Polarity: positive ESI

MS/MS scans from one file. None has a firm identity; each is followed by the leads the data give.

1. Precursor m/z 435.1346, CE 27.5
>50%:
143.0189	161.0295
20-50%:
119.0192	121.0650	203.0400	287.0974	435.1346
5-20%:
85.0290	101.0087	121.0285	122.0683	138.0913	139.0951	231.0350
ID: By mass alone: 138.0913 C8H12NO+, 121.0650 C8H9O+, 85.0290 C4H5O2+. No confident formula. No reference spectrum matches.

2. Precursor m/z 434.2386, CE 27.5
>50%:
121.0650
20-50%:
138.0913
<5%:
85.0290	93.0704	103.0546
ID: By mass alone: 138.0913 C8H12NO+, 121.0650 C8H9O+. No confident formula. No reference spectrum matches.

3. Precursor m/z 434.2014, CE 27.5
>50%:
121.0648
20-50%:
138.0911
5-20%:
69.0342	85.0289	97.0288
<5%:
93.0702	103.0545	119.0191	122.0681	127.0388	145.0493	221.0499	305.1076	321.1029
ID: Ranked ion formulas (unconfirmed): C19H32NO10+ (score 0.90, explains 76%). Top candidate: [M+NH4]+ of C19H28O10. If C19H32NO10+: peaks explained: 145.0493 C6H9O4+, 127.0388 C6H7O3+, 121.0648 C8H9O+, 97.0288 C5H5O2+, 93.0702 C7H9+, 85.0289 C4H5O2+, 69.0342 C4H5O+. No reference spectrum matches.

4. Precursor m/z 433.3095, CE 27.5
>50%:
287.0546	433.3099 [C30H41O2+ (precursor)]
20-50%:
105.0702 [C8H9+]	107.0858 [C8H11+]	119.0856 [C9H11+]	145.1011 [C11H13+]	157.1010 [C12H13+]	173.1326 [C13H17+]	197.1324 [C15H17+]	199.1479 [C15H19+]
5-20%:
133.1011 [C10H13+]	159.1166 [C12H15+]	171.1166 [C13H15+]	185.1322 [C14H17+]
ID: Ion formula C30H41O2+; adduct and structure open.

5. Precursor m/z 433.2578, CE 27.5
>50%:
287.0546	341.2106 [C22H29O3+ (C3H8O3 lost)]	433.2579 [C25H37O6+ (precursor)]
20-50%:
55.0550 [C4H7+]	67.0549 [C5H7+]	79.0548 [C6H7+]	81.0705 [C6H9+]	91.0547 [C7H7+]	93.0703 [C7H9+]	95.0495 [C6H7O+]	105.0702 [C8H9+]	131.0854 [C10H11+]	415.2469 [C25H35O5+ (H2O lost)]
5-20%:
323.2002 [C22H27O2+]
ID: Ion formula C25H37O6+; adduct and structure open.

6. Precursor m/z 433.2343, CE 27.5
>50%:
98.9846 [H4O4P+]	261.2211 [C18H29O+]	287.0546
20-50%:
67.0550 [C5H7+]	79.0548 [C6H7+]	81.0705 [C6H9+]	93.0703 [C7H9+]	95.0860 [C7H11+]	107.0858 [C8H11+]	121.1013 [C9H13+]	155.0100 [C3H8O5P+]	335.2579 [C21H35O3+ (H3PO4 lost)]
5-20%:
135.1167 [C10H15+]	243.2106 [C18H27+]
ID: Ion formula C21H38O7P+; adduct and structure open. Class: Glycerophospholipids.

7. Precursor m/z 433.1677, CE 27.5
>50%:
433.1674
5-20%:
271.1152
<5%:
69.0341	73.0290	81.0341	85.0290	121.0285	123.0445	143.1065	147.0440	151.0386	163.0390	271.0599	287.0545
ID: Mass differences fit C6H10O5 to 271.1152. By mass alone: 143.1065 C8H15O2+, 123.0445 C7H7O2+, 85.0290 C4H5O2+, 81.0341 C5H5O+, 73.0290 C3H5O2+, 69.0341 C4H5O+. No confident formula. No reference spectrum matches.

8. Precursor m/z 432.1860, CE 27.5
>50%:
177.0544 [C10H9O3+]	287.0546
20-50%:
85.0290 [C4H5O2+]	103.0393 [C4H7O3+]	127.0390 [C6H7O3+]	145.0283 [C9H5O2+]
5-20%:
91.0547 [C7H7+]	97.0287 [C5H5O2+]	99.0444 [C5H7O2+]	109.0286 [C6H5O2+]	117.0335 [C8H5O+]	145.0491 [C6H9O4+]	163.0600 [C6H11O5+]	339.1069 [C16H19O8+ (C3H11NO2 lost)]
ID: Best ion formula, uncertain: C19H30NO10+.

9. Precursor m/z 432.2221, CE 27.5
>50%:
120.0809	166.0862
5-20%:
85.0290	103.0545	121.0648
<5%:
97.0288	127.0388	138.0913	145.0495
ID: Ranked ion formulas (unconfirmed): C20H34NO9+ (score 0.84, explains 87%). Top candidate: [M+NH4]+ of C20H30O9. If C20H34NO9+: main product ions: 166.0862 C9H12NO2+, 121.0648 C8H9O+, 103.0545 C8H7+, 85.0290 C4H5O2+. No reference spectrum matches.

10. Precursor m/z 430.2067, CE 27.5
>50%:
137.0596 [C8H9O2+]
5-20%:
91.0547 [C7H7+]	119.0493 [C8H7O+]	147.0441 [C9H7O2+]	233.1169 [C14H17O3+]	430.2125 [C20H32NO9+ (precursor)]
<5%:
121.0285 [C7H5O2+]	161.0598	189.0909	215.1064 [C14H15O2+]	251.1284
ID: C20H32NO9+; most likely C20H28O9 as [M+NH4]+. No structure assigned.

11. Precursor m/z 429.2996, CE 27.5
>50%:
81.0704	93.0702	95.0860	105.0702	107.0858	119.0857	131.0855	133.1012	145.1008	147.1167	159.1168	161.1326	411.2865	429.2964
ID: By mass alone: 161.1326 C12H17+, 159.1168 C12H15+, 147.1167 C11H15+, 145.1008 C11H13+, 133.1012 C10H13+, 131.0855 C10H11+, 119.0857 C9H11+, 107.0858 C8H11+, 105.0702 C8H9+, 95.0860 C7H11+, 93.0702 C7H9+, 81.0704 C6H9+. No confident formula. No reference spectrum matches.

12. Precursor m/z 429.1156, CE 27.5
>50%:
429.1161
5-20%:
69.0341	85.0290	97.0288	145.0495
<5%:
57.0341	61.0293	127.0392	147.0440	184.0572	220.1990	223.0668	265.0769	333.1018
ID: By mass alone: 127.0392 C6H7O3+, 97.0288 C5H5O2+, 85.0290 C4H5O2+, 69.0341 C4H5O+, 57.0341 C3H5O+. No confident formula. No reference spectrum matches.

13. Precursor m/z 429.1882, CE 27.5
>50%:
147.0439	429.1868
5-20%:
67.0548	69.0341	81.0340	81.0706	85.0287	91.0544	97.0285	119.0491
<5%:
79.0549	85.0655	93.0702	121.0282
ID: By mass alone: 97.0285 C5H5O2+, 93.0702 C7H9+, 91.0544 C7H7+, 85.0287 C4H5O2+, 81.0340 C5H5O+, 79.0549 C6H7+, 69.0341 C4H5O+, 67.0548 C5H7+. Ranked ion formulas (unconfirmed): C17H34O10P+ (score 0.45, explains 92%); C22H30NaO7+ (score 0.15, explains 92%). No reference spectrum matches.

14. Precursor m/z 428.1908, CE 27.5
>50%:
147.0438 [C9H7O2+]
5-20%:
91.0547 [C7H7+]	119.0492 [C8H7O+]
<5%:
165.0545
ID: Best ion formula, uncertain: C20H30NO9+.
Structure candidates for C20H26O9 [M+NH4]+, most likely first: 0.12 CCC(C)C(=O)C(O)C1OC(OC(=O)C=Cc2ccc(O)cc2)C(O)C(O)C1O | 0.88 other

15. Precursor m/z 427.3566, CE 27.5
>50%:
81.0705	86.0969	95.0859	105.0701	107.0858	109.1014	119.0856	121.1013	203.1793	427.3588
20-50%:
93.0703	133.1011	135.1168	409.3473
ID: Mass differences fit H2O to 409.3473. By mass alone: 135.1168 C10H15+, 133.1011 C10H13+, 121.1013 C9H13+, 119.0856 C9H11+, 109.1014 C8H13+, 107.0858 C8H11+, 105.0701 C8H9+, 95.0859 C7H11+, 93.0703 C7H9+, 86.0969 C5H12N+, 81.0705 C6H9+. Often a marker: 86.0969 (leucine or isoleucine immonium); isomers are possible. No confident formula. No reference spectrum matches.

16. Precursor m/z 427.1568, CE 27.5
>50%:
150.0773 [C6H8N5+]
20-50%:
295.1146 [C11H15N6O4+]
ID: Tentatively CC(O)C(NC(=O)N(C)c1ncnc2c1ncn2C1OC(CO)C(O)C1O)C(=O)O (C16H22N6O8, [M+H]+). Class: Purine nucleosides.
Structure candidates for C16H22N6O8 [M+H]+, most likely first: 0.51 CC(O)C(NC(=O)N(C)c1ncnc2c1ncn2C1OC(CO)C(O)C1O)C(=O)O | 0.49 other

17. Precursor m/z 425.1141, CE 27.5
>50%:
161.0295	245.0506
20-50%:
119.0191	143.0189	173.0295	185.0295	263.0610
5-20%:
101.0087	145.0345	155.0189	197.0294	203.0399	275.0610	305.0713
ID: Mass differences fit C6H10O5 to 263.0610, C6H12O6 to 245.0506, C12H20O10 to 101.0087. No confident formula. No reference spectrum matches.

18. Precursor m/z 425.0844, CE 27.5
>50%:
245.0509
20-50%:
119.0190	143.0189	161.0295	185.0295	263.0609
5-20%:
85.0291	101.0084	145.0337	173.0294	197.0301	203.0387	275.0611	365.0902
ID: By mass alone: 85.0291 C4H5O2+. Ranked ion formulas (unconfirmed): C11H23N4NaO8PS+ (score 0.22, explains 94%). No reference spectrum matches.

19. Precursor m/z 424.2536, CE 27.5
>50%:
183.1379 [C11H19O2+]	201.1483 [C11H21O3+]
20-50%:
85.0290 [C4H5O2+]	123.1168 [C9H15+]	147.1167 [C11H15+]
5-20%:
69.0706 [C5H9+]	81.0704 [C6H9+]	95.0860 [C7H11+]	101.0237 [C4H5O3+]	107.0859 [C8H11+]	121.1012 [C9H13+]	127.0752 [C7H11O2+]	155.1431 [C10H19O+]	165.1273 [C11H17O+]
ID: C19H38NO9+; most likely C19H34O9 as [M+NH4]+. No structure assigned.

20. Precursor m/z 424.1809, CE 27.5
>50%:
167.0702 [C9H11O3+]	227.0911 [C11H15O5+]
20-50%:
177.0545 [C10H9O3+]	209.0806 [C11H13O4+]
5-20%:
85.0289 [C4H5O2+]	121.0648 [C8H9O+]	131.0491 [C9H7O+]	137.0597 [C8H9O2+]	149.0596 [C9H9O2+]
<5%:
69.0343 [C4H5O+]	91.0545	97.0289	103.0545 [C8H7+]	211.0965
ID: Tentatively COc1cc(C(O)C(CO)OC2OC(CO)C(O)C(O)C2O)cc(OC)c1O or a related isomer (C17H26O11, [M+NH4]+).
Structure candidates for C17H26O11 [M+NH4]+, most likely first: 0.15 COc1cc(C(O)C(O)CO)cc(OC)c1OC1OC(CO)C(O)C(O)C1O | 0.13 COc1cc(C(O)C(CO)OC2OC(CO)C(O)C(O)C2O)cc(OC)c1O | 0.12 COc1cc(C(OC2OC(CO)C(O)C(O)C2O)C(O)CO)cc(OC)c1O | 0.03 COc1cc(C(O)C(O)COC2OC(CO)C(O)C(O)C2O)cc(OC)c1O | 0.57 other

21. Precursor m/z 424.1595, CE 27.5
>50%:
124.0757 [C7H10NO+]	142.0861 [C7H12NO2+]
5-20%:
96.0811 [C6H10N+]	105.0338 [C7H5O+]	121.0285 [C7H5O2+]	147.0439 [C9H7O2+]	158.0811 [C7H12NO3+]	167.0701 [C9H11O3+]	168.0736	287.0545
<5%:
79.0548	140.0704 [C7H10NO2+]	209.1530	227.1639
ID: Best ion formula, uncertain: C20H26NO9+.

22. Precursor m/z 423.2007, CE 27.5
>50%:
167.0702 [C9H11O3+]
20-50%:
142.0862
5-20%:
79.0549 [C6H7+]	105.0702 [C8H9+]	107.0495 [C7H7O+]	123.0441 [C7H7O2+]	124.0757	131.0489 [C9H7O+]	133.0649 [C9H9O+]	161.0596 [C10H9O2+]	163.0753 [C10H11O2+]	193.0860 [C11H13O3+]
<5%:
137.0594 [C8H9O2+]	226.1509
ID: Tentatively 5,5'-Dimethoxysecoisolariciresinol, COc1cc(CC(CO)C(CO)Cc2cc(OC)c(O)c(OC)c2)cc(OC)c1O (C22H30O8, [M+H]+). Class: Dibenzylbutane lignans.
Structure candidates for C22H30O8 [M+H]+, most likely first: 0.52 5,5'-Dimethoxysecoisolariciresinol, COc1cc(CC(CO)C(CO)Cc2cc(OC)c(O)c(OC)c2)cc(OC)c1O | 0.04 COc1cc(CC(O)C(O)CC(O)CCc2cc(OC)c(O)c(OC)c2)ccc1O | 0.44 other

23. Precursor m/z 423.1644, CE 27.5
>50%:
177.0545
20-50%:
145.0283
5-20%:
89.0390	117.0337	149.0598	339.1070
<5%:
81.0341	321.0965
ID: Ranked ion formulas (unconfirmed): C21H27O9+ (score 0.90, explains 89%). Top candidate: [M+H]+ of C21H26O9. If C21H27O9+: fragments: 339.1070 C16H19O8+, 321.0965 C16H17O7+, 177.0545 C10H9O3+, 149.0598 C9H9O2+, 145.0283 C9H5O2+, 117.0337 C8H5O+, 89.0390 C7H5+. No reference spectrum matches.

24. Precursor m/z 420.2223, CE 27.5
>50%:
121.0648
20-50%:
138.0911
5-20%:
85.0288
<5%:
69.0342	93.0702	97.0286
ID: Ranked ion formulas (unconfirmed): C19H34NO9+ (score 0.82, explains 76%). Top candidate: [M+NH4]+ of C19H30O9. If C19H34NO9+: fragments: 121.0648 C8H9O+, 93.0702 C7H9+, 85.0288 C4H5O2+. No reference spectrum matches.

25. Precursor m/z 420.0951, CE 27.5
>50%:
223.0056 [C10H7O4S+]
20-50%:
241.0162 [C10H9O5S+]
5-20%:
85.0289 [C4H5O2+]	149.0054 [C8H5OS+]	177.0001 [C9H5O2S+]	195.0108 [C9H7O3S+]
<5%:
69.0342 [C4H5O+]	97.0287 [C5H5O2+]	121.0284 [C7H5O2+]	127.0389	145.0493	167.0163	273.0901
ID: Best ion formula, uncertain: C16H22NO10S+.

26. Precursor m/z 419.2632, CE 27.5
>50%:
153.1272 [C10H17O+]
20-50%:
81.0704 [C6H9+]	135.1167 [C10H15+]
5-20%:
71.0498 [C4H7O+]	79.0548 [C6H7+]	85.0289 [C4H5O2+]	93.0703 [C7H9+]	95.0859 [C7H11+]	105.0701 [C8H9+]	107.0858 [C8H11+]	109.1014 [C8H13+]	119.0856 [C9H11+]	203.1793 [C15H23+]	287.0545
ID: C21H39O8+; most likely C21H38O8 as [M+H]+. No structure assigned.

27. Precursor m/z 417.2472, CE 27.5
>50%:
133.1011 [C10H13+]	167.1429 [C11H19O+]	219.1740 [C15H23O+]
20-50%:
71.0497 [C4H7O+]	81.0704 [C6H9+]	93.0704 [C7H9+]	95.0859 [C7H11+]	105.0702 [C8H9+]	107.0857 [C8H11+]	109.1011 [C8H13+]	125.0962 [C8H13O+]	143.1064 [C8H15O2+]	149.1322 [C11H17+]	167.0702 [C9H11O3+]
ID: C21H37O8+; most likely C21H36O8 as [M+H]+. No structure assigned.

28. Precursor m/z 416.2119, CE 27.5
>50%:
85.0289 [C4H5O2+]	145.0493 [C6H9O4+]
20-50%:
97.0287 [C5H5O2+]	127.0390 [C6H7O3+]	163.0599 [C6H11O5+]
5-20%:
61.0292 [C2H5O2+]	69.0342 [C4H5O+]	81.0341 [C5H5O+]	91.0395 [C3H7O3+]	99.0444 [C5H7O2+]	109.0286 [C6H5O2+]	121.0285 [C7H5O2+]
<5%:
57.0342 [C3H5O+]	237.1324
ID: Tentatively CCCCOC1OC(CO)C(OC2OC(CO)C(O)C(O)C2O)C(O)C1O or a related isomer (C16H30O11, [M+NH4]+).
Structure candidates for C16H30O11 [M+NH4]+, most likely first: 0.34 CCCCOC1OC(CO)C(OC2OC(CO)C(O)C(O)C2O)C(O)C1O | 0.66 other

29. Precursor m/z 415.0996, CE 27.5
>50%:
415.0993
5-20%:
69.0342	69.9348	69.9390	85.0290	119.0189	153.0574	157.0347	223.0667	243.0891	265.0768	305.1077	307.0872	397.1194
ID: By mass alone: 85.0290 C4H5O2+, 69.0342 C4H5O+. No confident formula. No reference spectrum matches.
